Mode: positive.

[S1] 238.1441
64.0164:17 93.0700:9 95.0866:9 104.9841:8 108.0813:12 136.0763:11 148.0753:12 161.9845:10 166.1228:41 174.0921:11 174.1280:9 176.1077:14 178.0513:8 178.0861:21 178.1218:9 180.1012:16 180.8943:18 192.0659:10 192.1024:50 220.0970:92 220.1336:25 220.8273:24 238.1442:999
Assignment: Composition C13H20NO3+; not identified further. Confidence 0.93. Elutes at 50 s.
Assigned peaks: 238.1442 precursor; 220.1336 C13H18NO2+ (loss of H2O); 192.1024 C11H14NO2+ (loss of C2H6O); 178.0861 C10H12NO2+ (loss of C3H8O); 176.1077 C11H14NO+ (loss of C2H6O2); 174.1280 C12H16N+ (loss of CH2O2 + H2O); 174.0921 C11H12NO+ (loss of C2H8O2); 166.1228 C10H16NO+ (loss of C3H4O2); 148.0753 C9H10NO+ (loss of C4H10O2); 136.0763 C8H10NO+ (loss of C5H10O2); 108.0813 C7H10N+ (loss of C6H10O3); 95.0866 C7H11+ (loss of C6H9NO3); 93.0700 C7H9+ (loss of C6H11NO3)

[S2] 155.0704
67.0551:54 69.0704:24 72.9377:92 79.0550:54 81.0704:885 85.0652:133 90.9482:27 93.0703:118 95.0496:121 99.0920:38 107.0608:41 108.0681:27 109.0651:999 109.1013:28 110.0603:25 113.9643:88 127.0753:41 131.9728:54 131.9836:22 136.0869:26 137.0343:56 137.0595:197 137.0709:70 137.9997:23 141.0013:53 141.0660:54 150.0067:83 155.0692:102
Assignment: Likely formula C8H10O3 ([M+H]+, ion C8H11O3+). Confidence 0.73. Elutes at 55 s.
Assigned peaks: 155.0692 precursor; 137.0595 C8H9O2+ (loss of H2O); 127.0753 C7H11O2+ (loss of CO); 109.0651 C7H9O+ (loss of CH2O2); 95.0496 C6H7O+ (loss of C2H4O2); 93.0703 C7H9+ (loss of CH2O3); 85.0652 C5H9O+ (loss of C3H2O2); 81.0704 C6H9+ (loss of C2H2O3); 79.0550 C6H7+ (loss of C2H4O3); 67.0551 C5H7+ (loss of C3H4O3)

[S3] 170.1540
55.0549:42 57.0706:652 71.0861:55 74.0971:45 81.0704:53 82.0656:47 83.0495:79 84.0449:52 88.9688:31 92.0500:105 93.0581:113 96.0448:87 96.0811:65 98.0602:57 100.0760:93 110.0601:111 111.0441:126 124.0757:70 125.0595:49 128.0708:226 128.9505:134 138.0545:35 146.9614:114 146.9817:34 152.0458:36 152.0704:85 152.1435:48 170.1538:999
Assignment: Composition C10H20NO+; not identified further. Elutes at 96 s.

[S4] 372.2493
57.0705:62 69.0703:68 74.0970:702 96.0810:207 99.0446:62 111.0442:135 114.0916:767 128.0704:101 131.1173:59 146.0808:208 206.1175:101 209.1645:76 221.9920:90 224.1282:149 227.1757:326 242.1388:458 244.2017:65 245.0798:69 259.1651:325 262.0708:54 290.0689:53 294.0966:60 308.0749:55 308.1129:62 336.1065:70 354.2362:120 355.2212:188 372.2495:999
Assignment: Likely formula C18H33N3O5 ([M+H]+, ion C18H34N3O5+). Confidence 0.89. Elutes at 100 s.
Assigned peaks: 372.2495 precursor; 259.1651 C12H23N2O4+ (loss of C6H11NO); 242.1388 C12H20NO4+ (loss of C6H14N2O); 227.1757 C12H23N2O2+ (loss of C6H11NO3); 224.1282 C12H18NO3+ (loss of C6H16N2O2); 146.0808 C6H12NO3+; 128.0704 C6H10NO2+; 114.0916 C6H12NO+; 111.0442 C6H7O2+; 99.0446 C5H7O2+; 96.0810 C6H10N+; 74.0970 C4H12N+; 69.0703 C5H9+; 57.0705 C4H9+

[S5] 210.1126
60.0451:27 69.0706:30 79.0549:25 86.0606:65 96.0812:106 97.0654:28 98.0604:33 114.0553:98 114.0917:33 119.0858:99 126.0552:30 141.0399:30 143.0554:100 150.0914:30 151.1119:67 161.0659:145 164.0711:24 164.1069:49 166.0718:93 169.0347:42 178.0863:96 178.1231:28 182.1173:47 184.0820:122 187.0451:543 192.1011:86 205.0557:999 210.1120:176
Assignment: Ion formula probably C11H16NO3+. Some main peaks are unassigned, so the spectrum may be mixed. Elutes at 106 s.

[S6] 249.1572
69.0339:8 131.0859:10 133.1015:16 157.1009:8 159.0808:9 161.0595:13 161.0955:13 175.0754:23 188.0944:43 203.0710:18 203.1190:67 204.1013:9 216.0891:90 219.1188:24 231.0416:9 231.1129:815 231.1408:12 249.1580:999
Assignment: Composition C12H22N2NaO2+; not identified further. Another ion of the same compound would help confirm this. Elutes at 115 s.

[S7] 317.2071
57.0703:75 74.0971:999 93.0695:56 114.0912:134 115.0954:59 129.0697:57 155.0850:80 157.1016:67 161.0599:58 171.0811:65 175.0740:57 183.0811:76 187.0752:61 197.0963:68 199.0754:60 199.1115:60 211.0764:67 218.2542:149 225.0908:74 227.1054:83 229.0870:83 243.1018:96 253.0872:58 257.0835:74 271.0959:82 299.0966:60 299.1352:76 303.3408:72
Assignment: Ion formula probably C15H29N2O5+. Confidence 0.59. Elutes at 117 s.
Assigned peaks: 199.1115 C14H15O+ (loss of CH14N2O4); 171.0811 C12H11O+ (loss of C3H18N2O4); 161.0599 C10H9O2+ (loss of C5H20N2O3); 157.1016 C12H13+ (loss of C3H16N2O5); 129.0697 C10H9+ (loss of C5H20N2O5); 114.0912 C6H12NO+; 93.0695 C7H9+; 74.0971 C4H12N+; 57.0703 C4H9+

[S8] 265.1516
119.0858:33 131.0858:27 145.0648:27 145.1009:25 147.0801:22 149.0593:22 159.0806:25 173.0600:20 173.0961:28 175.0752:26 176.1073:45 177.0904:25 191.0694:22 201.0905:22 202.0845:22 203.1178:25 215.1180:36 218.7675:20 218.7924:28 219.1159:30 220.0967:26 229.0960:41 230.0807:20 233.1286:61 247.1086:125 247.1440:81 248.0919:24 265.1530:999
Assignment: Formula: undetermined. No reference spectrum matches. Elutes at 125 s.

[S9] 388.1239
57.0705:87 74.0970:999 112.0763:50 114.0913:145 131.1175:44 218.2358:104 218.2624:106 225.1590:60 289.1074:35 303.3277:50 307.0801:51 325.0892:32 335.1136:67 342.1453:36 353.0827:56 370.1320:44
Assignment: Ion formula probably C16H22NO10+. Another ion of the same compound would help confirm this. Confidence 0.76. Elutes at 146 s.
Assigned peaks: 114.0913 C6H12NO+; 112.0763 C6H10NO+; 74.0970 C4H12N+; 57.0705 C4H9+

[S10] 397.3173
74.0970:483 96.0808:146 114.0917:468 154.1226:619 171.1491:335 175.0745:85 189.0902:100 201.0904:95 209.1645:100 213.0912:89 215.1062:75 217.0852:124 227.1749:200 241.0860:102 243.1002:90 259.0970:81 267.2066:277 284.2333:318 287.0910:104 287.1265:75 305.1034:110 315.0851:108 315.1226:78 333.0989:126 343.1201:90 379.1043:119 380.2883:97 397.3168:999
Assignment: Likely formula C21H40N4O3 ([M+H]+, ion C21H41N4O3+). Confidence 0.88. Elutes at 155 s.
Assigned peaks: 397.3168 precursor; 284.2333 C15H30N3O2+ (loss of C6H11NO); 267.2066 C15H27N2O2+ (loss of C6H14N2O); 213.0912 C14H13O2+ (loss of C7H28N4O); 209.1645 C12H21N2O+ (loss of C9H20N2O2); 189.0902 C10H11N3O+•; 175.0745 C9H9N3O+•; 171.1491 C9H19N2O+; 154.1226 C9H16NO+; 114.0917 C6H12NO+; 96.0808 C6H10N+; 74.0970 C4H12N+

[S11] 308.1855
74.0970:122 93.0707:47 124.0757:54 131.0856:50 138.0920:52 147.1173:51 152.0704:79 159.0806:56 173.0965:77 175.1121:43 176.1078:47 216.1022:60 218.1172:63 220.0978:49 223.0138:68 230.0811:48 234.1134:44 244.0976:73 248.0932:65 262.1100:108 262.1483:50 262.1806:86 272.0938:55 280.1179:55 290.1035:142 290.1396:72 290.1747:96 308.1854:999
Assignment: Likely formula C17H25NO4 ([M+H]+, ion C17H26NO4+). Elutes at 159 s.

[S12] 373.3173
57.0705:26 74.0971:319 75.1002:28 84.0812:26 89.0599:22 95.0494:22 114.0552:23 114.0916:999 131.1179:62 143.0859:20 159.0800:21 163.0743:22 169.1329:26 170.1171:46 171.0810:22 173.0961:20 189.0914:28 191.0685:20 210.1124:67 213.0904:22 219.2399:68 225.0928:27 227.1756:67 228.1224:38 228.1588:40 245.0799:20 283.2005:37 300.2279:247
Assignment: Low-mass fragments fit 131.1179 C6H15N2O+, 114.0916 C6H12NO+, 74.0971 C4H12N+. Formula candidates: C19H41N4O3+, score 0.21. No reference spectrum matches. Elutes at 171 s.

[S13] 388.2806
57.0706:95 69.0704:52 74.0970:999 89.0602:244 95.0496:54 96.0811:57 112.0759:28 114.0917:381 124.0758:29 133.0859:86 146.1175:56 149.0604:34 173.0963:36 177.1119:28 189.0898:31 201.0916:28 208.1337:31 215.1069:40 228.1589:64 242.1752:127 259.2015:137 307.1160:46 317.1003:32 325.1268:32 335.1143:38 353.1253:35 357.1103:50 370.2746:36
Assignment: Likely formula C19H37N3O5 ([M+H]+, ion C19H38N3O5+). Confidence 0.80. Elutes at 173 s.
Assigned peaks: 259.2015 C13H27N2O3+ (loss of C6H11NO2); 242.1752 C13H24NO3+ (loss of C6H14N2O2); 146.1175 C7H16NO2+; 114.0917 C6H12NO+; 96.0811 C6H10N+; 95.0496 C6H7O+; 74.0970 C4H12N+; 69.0704 C5H9+; 57.0706 C4H9+

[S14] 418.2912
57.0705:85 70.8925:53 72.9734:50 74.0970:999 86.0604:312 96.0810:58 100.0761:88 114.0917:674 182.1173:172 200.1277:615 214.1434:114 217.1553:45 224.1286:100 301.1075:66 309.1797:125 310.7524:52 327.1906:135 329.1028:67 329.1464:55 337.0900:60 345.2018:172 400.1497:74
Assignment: Low-mass fragments fit 114.0917 C6H12NO+, 100.0761 C5H10NO+, 96.0810 C6H10N+, 86.0604 C4H8NO+, 74.0970 C4H12N+, 57.0705 C4H9+. Formula: undetermined. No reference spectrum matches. Elutes at 177 s.

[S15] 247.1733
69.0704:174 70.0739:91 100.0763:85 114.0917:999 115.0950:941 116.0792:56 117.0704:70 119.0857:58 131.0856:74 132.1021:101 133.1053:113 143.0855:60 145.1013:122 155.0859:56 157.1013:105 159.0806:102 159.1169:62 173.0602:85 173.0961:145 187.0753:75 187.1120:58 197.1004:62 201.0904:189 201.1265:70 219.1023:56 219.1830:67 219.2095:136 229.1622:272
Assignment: Ion formula probably C12H24NO4+. The selected precursor is its M+1 isotope peak. Elutes at 180 s.

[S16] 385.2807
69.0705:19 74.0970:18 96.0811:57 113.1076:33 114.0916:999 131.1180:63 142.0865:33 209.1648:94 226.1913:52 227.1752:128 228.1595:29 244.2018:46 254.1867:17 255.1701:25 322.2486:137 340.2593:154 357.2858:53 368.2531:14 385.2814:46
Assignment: Likely formula C19H36N4O4 ([M+H]+, ion C19H37N4O4+). Likely class: Carboxylic acids and derivatives. Confidence 0.86. Elutes at 184 s.
Assigned peaks: 385.2814 precursor; 244.2018 C12H26N3O2+ (loss of C7H11NO2); 227.1752 C12H23N2O2+ (loss of C7H14N2O2); 226.1913 C12H24N3O+ (loss of C7H13NO3); 209.1648 C12H21N2O+ (loss of C7H16N2O3); 131.1180 C6H15N2O+; 114.0916 C6H12NO+; 96.0811 C6H10N+

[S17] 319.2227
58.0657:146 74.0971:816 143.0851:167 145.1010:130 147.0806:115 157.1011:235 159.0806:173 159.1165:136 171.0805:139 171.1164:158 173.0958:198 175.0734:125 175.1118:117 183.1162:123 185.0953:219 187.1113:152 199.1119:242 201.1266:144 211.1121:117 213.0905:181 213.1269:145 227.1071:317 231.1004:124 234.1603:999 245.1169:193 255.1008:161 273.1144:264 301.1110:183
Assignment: Low-mass fragments fit 74.0971 C4H12N+, 58.0657 C3H8N+. Formula: undetermined. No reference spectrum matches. Elutes at 197 s.

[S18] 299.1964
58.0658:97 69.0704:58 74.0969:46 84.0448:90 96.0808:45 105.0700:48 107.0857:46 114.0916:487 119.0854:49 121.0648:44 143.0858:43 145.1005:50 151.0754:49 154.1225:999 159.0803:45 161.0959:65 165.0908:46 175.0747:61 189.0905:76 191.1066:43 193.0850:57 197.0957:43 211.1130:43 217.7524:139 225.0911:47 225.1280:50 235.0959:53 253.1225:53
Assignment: Likely formula C15H26N2O4 ([M+H]+, ion C15H27N2O4+). Confidence 0.80. Elutes at 206 s.
Assigned peaks: 191.1066 C12H15O2+ (loss of C3H12N2O2); 165.0908 C10H13O2+ (loss of C5H14N2O2); 161.0959 C11H13O+ (loss of C4H14N2O3); 159.0803 C11H11O+ (loss of C4H16N2O3); 154.1225 C9H16NO+ (loss of C6H11NO3); 151.0754 C9H11O2+ (loss of C6H16N2O2); 143.0858 C11H11+ (loss of C4H16N2O4); 121.0648 C8H9O+ (loss of C7H18N2O3); 119.0854 C9H11+ (loss of C6H16N2O4); 114.0916 C6H12NO+ (loss of C9H15NO3); 107.0857 C8H11+ (loss of C7H16N2O4); 105.0700 C8H9+ (loss of C7H18N2O4); 96.0808 C6H10N+; 84.0448 C4H6NO+; 74.0969 C4H12N+; 69.0704 C5H9+; 58.0658 C3H8N+

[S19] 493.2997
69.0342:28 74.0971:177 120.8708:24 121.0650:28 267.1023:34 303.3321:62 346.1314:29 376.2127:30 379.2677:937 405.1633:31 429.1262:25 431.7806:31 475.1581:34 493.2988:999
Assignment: Likely formula C23H42N4O6 ([M+Na]+, ion C23H42N4NaO6+). Another ion of the same compound would help confirm this. Confidence 0.84. Elutes at 207 s.
Assigned peaks: 493.2988 precursor; 74.0971 C4H12N+

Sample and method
Source given for the study: environmental samples
Instrument: Q Exactive
Run details: material: seawater dissolved organic matter (PPL extract); method: LC-MS/MS positive mode, Q Exactive; setting: CTD cast seawater
Study: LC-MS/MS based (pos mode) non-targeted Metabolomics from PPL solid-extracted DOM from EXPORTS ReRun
Keywords: dom, EXPORTS, Marine Metabolomics
